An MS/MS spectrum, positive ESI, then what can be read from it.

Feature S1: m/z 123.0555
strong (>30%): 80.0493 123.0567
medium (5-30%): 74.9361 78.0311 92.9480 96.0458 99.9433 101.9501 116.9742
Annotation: C6H7N2O+; most likely C6H6N2O as [M+H]+. No structure assigned. A better scan would help confirm this. Retention 530 s.
Peaks: m/z 123.0567 precursor | m/z 96.0458 C5H6NO+ loss of HCN | m/z 80.0493 C5H6N+ loss of HNCO
Possible structures for C6H6N2O [M+H]+ (probability): Nicotinamide, NC(=O)c1cccnc1: 0.30 | 4H-pyrrolo[1,2-e][1,2,5]oxadiazine, C1=NOc2cccn2C1: 0.03 | 1H-1,5-diazocin-2-one, O=C1C=CN=CC=CN1: 0.03 | something else: 0.64

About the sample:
Organism or sample type: Mus musculus
MS platform: maXis
Preparation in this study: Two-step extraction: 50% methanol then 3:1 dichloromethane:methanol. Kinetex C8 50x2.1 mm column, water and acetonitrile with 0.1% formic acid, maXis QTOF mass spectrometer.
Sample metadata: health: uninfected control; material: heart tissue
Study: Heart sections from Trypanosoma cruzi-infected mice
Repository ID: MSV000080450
